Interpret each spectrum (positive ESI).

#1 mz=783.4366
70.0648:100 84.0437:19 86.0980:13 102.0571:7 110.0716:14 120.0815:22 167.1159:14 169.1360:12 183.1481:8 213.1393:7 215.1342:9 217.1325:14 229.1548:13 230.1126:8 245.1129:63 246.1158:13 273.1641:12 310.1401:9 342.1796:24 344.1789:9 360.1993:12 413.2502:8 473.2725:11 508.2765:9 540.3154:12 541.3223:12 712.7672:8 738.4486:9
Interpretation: Fragments with one fitting formula: 120.0815 C8H10N+, 110.0716 C5H8N3+, 70.0648 C4H8N+. Commonly read as 120.0815 (phenylalanine immonium), 70.0648 (proline immonium), though other structures fit. Formula: undetermined. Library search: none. Retention 11.4 min.

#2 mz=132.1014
51.9944:9 56.9643:5 68.9511:6 69.0699:10[C5H9+ (CH5NO2 lost)] 74.9305:8 86.0957:100[C5H12N+ (CH2O2 lost)] 87.1000:8 91.0563:10 105.0531:11 118.9850:9
Interpretation: Likely Isoleucine, CCC(C)C(N)C(=O)O or a close isomer (C6H13NO2, [M+H]+). This scan alone may not settle the call. Retention 11.5 min.
Chance of each structure for C6H13NO2 [M+H]+: Isoleucine, CCC(C)C(N)C(=O)O: 0.78 | not listed: 0.22

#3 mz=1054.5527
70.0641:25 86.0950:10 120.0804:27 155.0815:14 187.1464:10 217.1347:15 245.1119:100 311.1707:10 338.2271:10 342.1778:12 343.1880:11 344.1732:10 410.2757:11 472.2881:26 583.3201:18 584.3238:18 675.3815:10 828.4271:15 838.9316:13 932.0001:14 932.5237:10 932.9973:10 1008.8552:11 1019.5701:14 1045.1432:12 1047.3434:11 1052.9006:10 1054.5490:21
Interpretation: Fragments with one fitting formula: 155.0815 C7H11N2O2+, 120.0804 C8H10N+. Commonly read as 120.0804 (phenylalanine immonium), though other structures fit. Formula: undetermined. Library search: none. Retention 11.5 min.

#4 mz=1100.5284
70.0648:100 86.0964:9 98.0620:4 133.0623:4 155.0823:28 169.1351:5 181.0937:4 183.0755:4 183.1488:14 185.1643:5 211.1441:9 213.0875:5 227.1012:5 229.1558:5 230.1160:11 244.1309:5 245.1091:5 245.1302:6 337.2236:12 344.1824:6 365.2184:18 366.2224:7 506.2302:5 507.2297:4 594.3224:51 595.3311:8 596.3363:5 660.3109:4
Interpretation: Fragments with one fitting formula: 155.0823 C7H11N2O2+, 86.0964 C5H12N+, 70.0648 C4H8N+. Commonly read as 70.0648 (proline immonium), though other structures fit. Formula: undetermined. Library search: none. Retention 11.6 min.

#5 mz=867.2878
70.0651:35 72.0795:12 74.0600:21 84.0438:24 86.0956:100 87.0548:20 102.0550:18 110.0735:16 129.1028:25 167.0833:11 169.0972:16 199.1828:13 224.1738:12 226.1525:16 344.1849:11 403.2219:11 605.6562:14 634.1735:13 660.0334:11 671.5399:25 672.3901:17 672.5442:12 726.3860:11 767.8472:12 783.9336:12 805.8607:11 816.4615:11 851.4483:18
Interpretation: Fragments with one fitting formula: 169.0972 C8H13N2O2+, 129.1028 C6H13N2O+, 102.0550 C4H8NO2+, 87.0548 C3H7N2O+, 84.0438 C4H6NO+, 74.0600 C3H8NO+, 70.0651 C4H8N+. Commonly read as 84.0438 (glutamate or glutamine fragment), 70.0651 (proline immonium), though other structures fit. Formula: undetermined. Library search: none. Retention 12.0 min.

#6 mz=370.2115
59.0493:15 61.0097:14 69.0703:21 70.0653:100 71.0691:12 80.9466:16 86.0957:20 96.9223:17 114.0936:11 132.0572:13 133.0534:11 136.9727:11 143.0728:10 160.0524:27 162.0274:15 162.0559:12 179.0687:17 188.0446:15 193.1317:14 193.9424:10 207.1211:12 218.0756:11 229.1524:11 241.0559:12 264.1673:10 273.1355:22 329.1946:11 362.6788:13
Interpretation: Fragments with one fitting formula: 70.0653 C4H8N+, 69.0703 C5H9+, 59.0493 C3H7O+. Commonly read as 70.0653 (proline immonium), though other structures fit. Formula: undetermined. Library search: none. Retention 12.8 min.

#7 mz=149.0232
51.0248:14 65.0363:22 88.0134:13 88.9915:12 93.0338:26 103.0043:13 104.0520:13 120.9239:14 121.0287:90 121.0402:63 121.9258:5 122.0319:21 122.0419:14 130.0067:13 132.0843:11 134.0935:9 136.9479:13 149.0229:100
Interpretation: Ion formula C8H5O3+; adduct and structure open. Much of the strong signal is not assigned to this ion. Retention 13.0 min.

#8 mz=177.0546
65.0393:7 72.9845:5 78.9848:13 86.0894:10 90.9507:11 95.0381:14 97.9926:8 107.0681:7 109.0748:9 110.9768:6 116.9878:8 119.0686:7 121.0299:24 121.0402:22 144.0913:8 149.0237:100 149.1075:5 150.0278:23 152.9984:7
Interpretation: Ion C10H9O3+, likely [M+H]+ of C10H8O3; structure open. Retention 13.1 min.

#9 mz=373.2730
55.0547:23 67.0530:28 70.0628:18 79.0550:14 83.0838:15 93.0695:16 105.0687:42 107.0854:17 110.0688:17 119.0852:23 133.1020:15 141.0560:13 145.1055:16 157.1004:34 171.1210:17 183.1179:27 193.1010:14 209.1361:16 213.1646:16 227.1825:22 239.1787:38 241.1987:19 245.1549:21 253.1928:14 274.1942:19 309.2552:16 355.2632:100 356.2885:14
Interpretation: Ion formula C24H37O3+; adduct and structure open. Retention 13.1 min.

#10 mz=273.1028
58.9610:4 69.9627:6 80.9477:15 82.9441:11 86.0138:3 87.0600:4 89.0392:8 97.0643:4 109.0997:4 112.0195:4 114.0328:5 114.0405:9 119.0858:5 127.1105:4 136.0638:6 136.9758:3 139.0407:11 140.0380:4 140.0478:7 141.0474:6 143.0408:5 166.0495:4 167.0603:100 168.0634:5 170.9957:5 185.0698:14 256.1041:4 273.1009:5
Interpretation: Fragments with one fitting formula: 89.0392 C7H5+. Candidate ion formulas, none certain: C18H13N2O+ (score 0.48, explains 33%). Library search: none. Retention 15.1 min.

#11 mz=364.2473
57.0683:17 84.9585:12 90.9760:18 91.0547:19[C7H7+] 95.0493:12[C6H7O+] 97.0655:9[C6H9O+] 109.0669:8 118.0658:17[C8H8N+] 119.0488:28[C8H7O+] 123.0422:25 124.0474:26 136.0757:100[C8H10NO+] 137.0606:10[C8H9O2+] 140.0286:10 158.9631:17 165.0543:54[C9H9O3+] 166.0574:9 178.9007:12 182.0816:40[C9H12NO3+] 182.9972:5 183.0851:14 183.1732:10 188.9167:12 220.1461:7 245.1521:5 251.0923:9 335.1647:9
Interpretation: Likely N-Dodecanoyl-Tyrosine, CCCCCCCCCCCC(=O)NC(Cc1ccc(O)cc1)C(=O)O or a close isomer (C21H33NO4, [M+H]+). Retention 15.3 min.
Chance of each structure for C21H33NO4 [M+H]+: N-Dodecanoyl-Tyrosine, CCCCCCCCCCCC(=O)NC(Cc1ccc(O)cc1)C(=O)O: 0.42 | not listed: 0.58

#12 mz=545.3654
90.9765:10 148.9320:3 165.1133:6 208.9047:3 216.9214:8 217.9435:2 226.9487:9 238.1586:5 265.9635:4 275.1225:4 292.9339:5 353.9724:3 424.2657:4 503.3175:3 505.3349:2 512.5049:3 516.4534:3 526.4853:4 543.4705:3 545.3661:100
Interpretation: Mass differences fit C3H6 to 503.3175. Fragments with one fitting formula: 165.1133 C8H13N4+. Formula: undetermined. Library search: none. Retention 20.1 min.

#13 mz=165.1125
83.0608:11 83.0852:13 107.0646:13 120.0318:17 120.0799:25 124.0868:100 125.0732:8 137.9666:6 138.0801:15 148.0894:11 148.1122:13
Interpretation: Fragments with one fitting formula: 124.0868 C6H10N3+, 83.0608 C4H7N2+. Formula: undetermined. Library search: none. Retention 23.9 min.

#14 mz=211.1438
70.0648:100[C4H8N+] 84.9633:10 86.0975:16[C5H12N+] 98.0598:16[C5H8NO+] 114.0923:17[C6H12NO+ (C5H7NO lost)] 134.0954:8 135.0897:8 138.1269:10[C9H16N+ (C2H3NO2 lost)] 140.9628:22 156.0903:14 168.9501:11 168.9641:8 168.9895:7 169.0748:5 183.1518:5 188.9213:7 198.0789:11
Interpretation: Tentatively Cyclo(proline-leucine), CC(C)CC1NC(=O)C2CCCN2C1=O or a related isomer (C11H18N2O2, [M+H]+). Retention 27.9 min.
Chance of each structure for C11H18N2O2 [M+H]+: Cyclo(proline-leucine), CC(C)CC1NC(=O)C2CCCN2C1=O: 0.47 | not listed: 0.53

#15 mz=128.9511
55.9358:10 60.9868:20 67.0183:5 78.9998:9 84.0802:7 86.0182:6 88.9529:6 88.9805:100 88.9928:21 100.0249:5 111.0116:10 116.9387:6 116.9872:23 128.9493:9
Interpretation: Likely inorganic or metal-containing ion. Retention 28.8 min.

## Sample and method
Organism or sample type: Pseudomonas aeruginosa
MS platform: timsTOF Pro
Preparation in this study: Cell pellets extracted in methanol with internal standards, dried, resuspended in 50% acetonitrile with 0.1% formic acid; reversed-phase C18 UHPLC on a Bruker timsTOF Pro, ESI positive.
This injection: time: grown to OD600 about 2; material: bacterial cell pellet; strain: isolate CH2682; method: reversed-phase C18 LC-MS, ESI positive, timsTOF Pro; extract: methanol; medium: LB medium
Data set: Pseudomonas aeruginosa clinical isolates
